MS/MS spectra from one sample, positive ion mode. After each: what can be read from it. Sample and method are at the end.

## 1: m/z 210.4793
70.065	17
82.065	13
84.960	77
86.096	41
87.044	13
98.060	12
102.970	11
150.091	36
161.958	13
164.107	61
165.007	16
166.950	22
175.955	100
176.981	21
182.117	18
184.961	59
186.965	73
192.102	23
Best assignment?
No confident match or formula. Eluted at 2.1 min.

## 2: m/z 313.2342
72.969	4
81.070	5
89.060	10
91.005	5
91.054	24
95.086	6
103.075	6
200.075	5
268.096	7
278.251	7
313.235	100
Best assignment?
By mass alone: 95.086 C7H11+, 91.054 C7H7+, 89.060 C4H9O2+, 81.070 C6H9+. Eluted at 2.6 min.

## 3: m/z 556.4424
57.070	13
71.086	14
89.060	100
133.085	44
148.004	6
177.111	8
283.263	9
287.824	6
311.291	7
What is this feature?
Tentatively Octaethylene glycol monododecyl ether, CCCCCCCCCCCCOCCOCCOCCOCCOCCOCCOCCOCCO or a related isomer (C28H58O9, [M+NH4]+). Class: Organooxygen compounds. Eluted at 2.7 min.
Annotated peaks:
  57.070 C4H9+
  71.086 C5H11+
  89.060 C4H9O2+
  133.085 C6H13O3+
  177.111 C8H17O4+
  283.263 C18H35O2+
Structure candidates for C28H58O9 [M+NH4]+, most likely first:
  Octaethylene glycol monododecyl ether, CCCCCCCCCCCCOCCOCCOCCOCCOCCOCCOCCOCCO (0.40)
  none of these (0.60)

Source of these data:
Instrument: Q Exactive
Study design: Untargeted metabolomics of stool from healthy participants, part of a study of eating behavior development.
Run type: blank
Method: C18 RP-UHPLC, Q Exactive, positive mode
Dataset: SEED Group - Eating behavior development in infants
Keywords: Metabolomics
